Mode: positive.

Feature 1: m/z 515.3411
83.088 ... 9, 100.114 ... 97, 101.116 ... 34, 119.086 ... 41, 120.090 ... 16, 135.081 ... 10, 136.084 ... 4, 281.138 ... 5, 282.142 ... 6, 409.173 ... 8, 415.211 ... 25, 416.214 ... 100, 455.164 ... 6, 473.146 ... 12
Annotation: By mass alone: 135.081 C9H11O+, 119.086 C9H11+. No formula scored well. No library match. It comes off at 46 s.

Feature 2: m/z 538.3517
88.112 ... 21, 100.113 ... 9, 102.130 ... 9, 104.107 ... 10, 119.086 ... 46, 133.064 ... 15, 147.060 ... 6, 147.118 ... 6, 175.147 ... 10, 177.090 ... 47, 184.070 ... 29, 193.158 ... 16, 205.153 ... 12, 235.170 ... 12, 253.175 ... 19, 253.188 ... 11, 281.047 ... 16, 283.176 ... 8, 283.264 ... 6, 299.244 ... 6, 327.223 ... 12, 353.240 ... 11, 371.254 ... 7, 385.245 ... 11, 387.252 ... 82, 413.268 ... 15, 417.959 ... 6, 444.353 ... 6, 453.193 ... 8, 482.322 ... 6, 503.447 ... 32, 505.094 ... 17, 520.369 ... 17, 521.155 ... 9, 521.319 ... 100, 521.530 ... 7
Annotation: By mass alone: 147.118 C11H15+, 119.086 C9H11+, 104.107 C5H14NO+, 100.113 C6H14N+, 88.112 C5H14N+. No formula scored well. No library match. It comes off at 215 s.

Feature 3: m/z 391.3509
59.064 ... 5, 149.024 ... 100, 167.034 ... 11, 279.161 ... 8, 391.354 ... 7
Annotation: Ion formula C21H47N2O4+; adduct and structure open. Another ion of the same compound would help confirm this. It comes off at 135 s.

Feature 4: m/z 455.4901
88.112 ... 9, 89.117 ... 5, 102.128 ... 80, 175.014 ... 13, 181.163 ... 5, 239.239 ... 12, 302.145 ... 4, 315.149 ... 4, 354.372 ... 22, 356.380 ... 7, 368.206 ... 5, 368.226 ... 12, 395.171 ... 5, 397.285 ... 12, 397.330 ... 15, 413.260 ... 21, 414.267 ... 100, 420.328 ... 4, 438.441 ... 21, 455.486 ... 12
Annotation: By mass alone: 102.128 C6H16N+, 88.112 C5H14N+. No formula scored well. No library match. It comes off at 302 s.

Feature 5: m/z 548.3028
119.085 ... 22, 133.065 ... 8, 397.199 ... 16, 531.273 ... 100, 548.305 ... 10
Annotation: By mass alone: 119.085 C9H11+. No formula scored well. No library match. It comes off at 215 s.

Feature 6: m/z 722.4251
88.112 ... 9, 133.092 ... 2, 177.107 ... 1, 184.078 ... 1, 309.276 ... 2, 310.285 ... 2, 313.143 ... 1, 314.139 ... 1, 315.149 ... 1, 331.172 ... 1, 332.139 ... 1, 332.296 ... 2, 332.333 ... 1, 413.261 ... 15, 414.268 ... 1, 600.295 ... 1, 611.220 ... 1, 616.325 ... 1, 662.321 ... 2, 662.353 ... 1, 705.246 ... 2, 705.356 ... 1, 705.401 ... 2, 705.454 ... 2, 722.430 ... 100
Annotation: Precursor loses NH3 to 705.401. By mass alone: 88.112 C5H14N+. No formula scored well. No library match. It comes off at 226 s.

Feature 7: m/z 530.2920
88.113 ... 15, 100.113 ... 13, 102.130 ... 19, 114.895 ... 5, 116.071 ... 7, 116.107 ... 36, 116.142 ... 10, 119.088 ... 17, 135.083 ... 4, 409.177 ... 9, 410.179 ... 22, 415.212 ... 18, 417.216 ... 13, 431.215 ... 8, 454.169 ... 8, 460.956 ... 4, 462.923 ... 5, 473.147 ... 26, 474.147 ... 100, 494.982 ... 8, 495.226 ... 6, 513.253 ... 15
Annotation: By mass alone: 116.071 C5H10NO2+, 100.113 C6H14N+. No formula scored well. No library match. It comes off at 47 s.

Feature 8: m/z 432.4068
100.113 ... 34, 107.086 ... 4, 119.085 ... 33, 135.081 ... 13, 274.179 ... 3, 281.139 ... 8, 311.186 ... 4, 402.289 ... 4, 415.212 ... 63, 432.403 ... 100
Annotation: By mass alone: 135.081 C9H11O+, 119.085 C9H11+, 107.086 C8H11+, 100.113 C6H14N+. No formula scored well. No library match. It comes off at 135 s.

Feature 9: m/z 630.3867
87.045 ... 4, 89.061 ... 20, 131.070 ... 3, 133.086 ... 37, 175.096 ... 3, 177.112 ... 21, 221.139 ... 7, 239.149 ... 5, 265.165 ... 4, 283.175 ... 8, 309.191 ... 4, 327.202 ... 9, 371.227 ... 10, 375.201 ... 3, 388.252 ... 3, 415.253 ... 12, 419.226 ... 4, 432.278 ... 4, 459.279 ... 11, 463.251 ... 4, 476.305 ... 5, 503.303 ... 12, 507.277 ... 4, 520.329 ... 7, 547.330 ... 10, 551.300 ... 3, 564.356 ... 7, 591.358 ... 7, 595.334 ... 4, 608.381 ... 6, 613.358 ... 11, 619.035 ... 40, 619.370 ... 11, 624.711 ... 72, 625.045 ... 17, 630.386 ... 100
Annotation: By mass alone: 133.086 C6H13O3+, 87.045 C4H7O2+. Often a marker: 133.086 (polyethylene glycol unit); isomers are possible. No formula scored well. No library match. It comes off at 18 s.

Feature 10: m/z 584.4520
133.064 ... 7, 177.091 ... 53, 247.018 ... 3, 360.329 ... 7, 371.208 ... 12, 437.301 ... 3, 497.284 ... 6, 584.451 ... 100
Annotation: Likely formula C33H58O7 ([M+NH4]+, ion C33H62NO7+). It comes off at 269 s.
Candidates for C33H58O7 [M+NH4]+, with the chance of each: CCCCCCCCCCCCCCOCCOCCOCCOCCOCCOC(=O)c1ccc(CC)cc1 (in silico), p=0.07; CCCCCCCCCCCCCCOCCOCCOCCOCCOCCOC(=O)c1cc(C)cc(C)c1 (in silico), p=0.03; other, p=0.90
Annotated peaks: m/z 584.451 C33H62NO7+ precursor; m/z 371.208 C19H31O7+; m/z 177.091 C11H13O2+; m/z 133.064 C9H9O+

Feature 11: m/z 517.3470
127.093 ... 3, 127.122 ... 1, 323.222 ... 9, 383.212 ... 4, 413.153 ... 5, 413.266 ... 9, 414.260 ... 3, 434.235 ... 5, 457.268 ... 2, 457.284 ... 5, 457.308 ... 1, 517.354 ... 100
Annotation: Ion formula probably C29H50NaO6+. Another ion of the same compound would help confirm this. It comes off at 231 s.

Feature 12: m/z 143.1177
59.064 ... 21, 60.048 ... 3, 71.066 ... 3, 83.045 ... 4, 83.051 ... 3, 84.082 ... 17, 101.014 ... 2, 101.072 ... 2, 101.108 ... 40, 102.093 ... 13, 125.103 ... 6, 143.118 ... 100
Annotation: Ion formula probably C7H15N2O+. Another ion of the same compound would help confirm this. It comes off at 317 s.

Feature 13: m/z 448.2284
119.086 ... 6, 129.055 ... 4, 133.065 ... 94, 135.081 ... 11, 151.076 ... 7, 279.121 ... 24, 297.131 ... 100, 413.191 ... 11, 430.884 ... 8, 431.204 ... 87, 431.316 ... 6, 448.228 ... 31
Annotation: Precursor loses NH3 to 431.204. By mass alone: 151.076 C9H11O2+, 119.086 C9H11+. Ranked ion formulas (unconfirmed): C19H34N3O9+, score 0.36. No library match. It comes off at 39 s.

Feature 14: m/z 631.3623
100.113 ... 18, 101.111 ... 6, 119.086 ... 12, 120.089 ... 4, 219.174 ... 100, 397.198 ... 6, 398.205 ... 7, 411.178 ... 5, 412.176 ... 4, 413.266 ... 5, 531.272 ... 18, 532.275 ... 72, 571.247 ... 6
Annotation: By mass alone: 119.086 C9H11+, 100.113 C6H14N+. No formula scored well. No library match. It comes off at 210 s.

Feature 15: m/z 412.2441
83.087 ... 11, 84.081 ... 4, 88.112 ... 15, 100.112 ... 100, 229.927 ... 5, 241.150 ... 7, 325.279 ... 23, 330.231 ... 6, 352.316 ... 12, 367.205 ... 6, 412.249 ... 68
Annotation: By mass alone: 100.112 C6H14N+, 88.112 C5H14N+. Ranked ion formulas (unconfirmed): C18H39NO7P+, score 0.24. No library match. It comes off at 196 s.

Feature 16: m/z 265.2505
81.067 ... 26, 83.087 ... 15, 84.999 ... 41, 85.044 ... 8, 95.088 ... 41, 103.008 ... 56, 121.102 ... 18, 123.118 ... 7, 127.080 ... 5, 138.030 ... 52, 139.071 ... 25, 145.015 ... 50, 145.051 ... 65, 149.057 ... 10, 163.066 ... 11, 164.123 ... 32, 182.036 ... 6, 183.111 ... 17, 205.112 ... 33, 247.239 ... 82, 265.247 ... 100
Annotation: No formula scored well. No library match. It comes off at 183 s.

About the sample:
Source: Rattus norvegicus
Sample: treatment: untrained control; strain: high capacity runner (HCR); sex: Male; time: 126 week of age; material: plasma; method: RP LC-QTOF
Project: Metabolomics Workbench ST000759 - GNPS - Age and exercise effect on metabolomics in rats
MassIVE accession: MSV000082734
